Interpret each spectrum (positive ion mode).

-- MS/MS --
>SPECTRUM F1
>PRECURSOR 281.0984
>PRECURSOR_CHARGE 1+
84.960, 0.08
109.026, 0.04 "C4H6NaO2+"
133.065, 0.04 "C9H9O+"
195.063, 0.82 "C8H12NaO4+"
199.039, 0.21
217.050, 0.45
235.060, 0.05
240.065, 0.03
281.099, 1.00 "precursor"
Assignment: Best ion formula, uncertain: C12H18NaO6+. (p = 0.61). Retention time: 4.9 min.
Candidates for C12H18O6 [M+Na]+, with the chance of each: CC(=O)C1(C)CC2(O)OC(C)(C(C)=O)OC2(C)O1: 22%; 4,8,12-trimethyl-1,5,9-trioxacyclododecane-2,6,10-trione, CC1CC(=O)OC(C)CC(=O)OC(C)CC(=O)O1: 17%; 3,8,12-trimethyl-1,5,9-trioxacyclododecane-2,6,10-trione, CC1CC(=O)OCC(C)C(=O)OC(C)CC(=O)O1: 4%; none of these: 57%

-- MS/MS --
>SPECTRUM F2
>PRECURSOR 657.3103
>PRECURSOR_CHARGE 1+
126.092, 0.19 "C7H12NO+"
176.107, 0.18 "C11H14NO+"
180.102, 0.13 "C10H14NO2+"
186.112, 0.10 "C9H16NO3+"
189.103, 0.14 "C11H13N2O+"
193.134, 1.00 "C11H17N2O+"
202.050, 0.10 "C11H8NO3+"
220.060, 0.08 "C11H10NO4+"
236.092, 0.58 "C12H14NO4+"
257.128, 0.10 "C15H17N2O2+"
262.071, 0.12 "C13H12NO5+"
273.159, 0.23 "C16H21N2O2+"
280.081, 0.67 "C13H14NO6+"
291.170, 0.11 "C16H23N2O3+"
292.118, 0.09 "C15H18NO5+"
301.154, 0.13 "C17H21N2O3+"
303.134, 0.17 "C16H19N2O4+"
309.180, 0.08 "C16H25N2O4+"
368.198, 0.14 "C21H26N3O3+"
392.196, 0.12 "C23H26N3O3+"
394.176, 0.31 "C22H24N3O4+"
410.207, 0.73 "C23H28N3O4+"
412.187, 0.36 "C22H26N3O5+"
413.170, 0.08 "C22H25N2O6+"
430.195, 0.22 "C19H30N2O9+•"
436.186, 0.11 "C24H26N3O5+"
454.197, 0.97 "C24H28N3O6+"
464.219, 0.10
Assignment: Best ion formula, uncertain: C33H45N4O10+. (p = 0.70). Retention time: 4.9 min.

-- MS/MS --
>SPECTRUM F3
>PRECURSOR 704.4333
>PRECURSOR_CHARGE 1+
97.065, 0.04 "C6H9O+"
98.096, 0.11 "C6H12N+"
99.081, 0.03
128.107, 0.33 "C7H14NO+"
142.123, 1.00 "C8H16NO+"
Assignment: Tentatively Spinosyn P, CCC1CCCC(OC2CCC(N(C)C)C(C)O2)C(C)C(=O)C2=CC3C(C=CC4CC(OC5OC(C)C(O)C(O)C5OC)CC43)C2CC(=O)O1 or a related isomer (C39H61NO10, [M+H]+). Likely class: Organooxygen compounds. (p = 0.51). Retention time: 5.0 min.
Candidates for C39H61NO10 [M+H]+, with the chance of each: Spinosyn P, CCC1CCCC(OC2CCC(N(C)C)C(C)O2)C(C)C(=O)C2=CC3C(C=CC4CC(OC5OC(C)C(O)C(O)C5OC)CC43)C2CC(=O)O1: 17%; COC1C(OC2CC3C=CC4C5CC(=O)OC(C)CCCC(OC6CCC(N(C)C)C(C)O6)C(C)C(=O)C5=CC4C3C2)OC(C)C(O)C1OC: 13%; CCC1CCCC(OC2CCC(N(C)C)C(C)O2)C(C)C(=O)C2=CC3C(C=C(C)C4CC(OC5OC(C)C(O)C(O)C5OC)CC43)C2C(=O)O1: 8%; CCC1CCCC(OC2CCC(N(C)C)C(C)O2)C(C)C(=O)C2=CC3C(C=CC4CC(OC5OC(C)C(O)C(OC)C5OC)CC43)C2C(=O)O1: 7%; COC1C(C)OC(OC2CC3C=CC4C5CC(=O)OC(C)CCCC(OC6CCC(N(C)C)C(C)O6)C(C)C(=O)C5=CC4C3C2)C(O)C1OC (in silico): 3%; none of these: 52%

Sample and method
Species: Hyaena hyaena
MS platform: Q Exactive
Preparation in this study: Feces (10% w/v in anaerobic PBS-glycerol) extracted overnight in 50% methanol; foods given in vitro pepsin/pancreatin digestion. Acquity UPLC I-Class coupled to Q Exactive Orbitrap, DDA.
Method: LC-MS/MS, Q Exactive, DDA
Extract: 50% methanol
Material: feces
Study: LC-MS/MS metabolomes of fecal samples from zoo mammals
Keywords: Feces
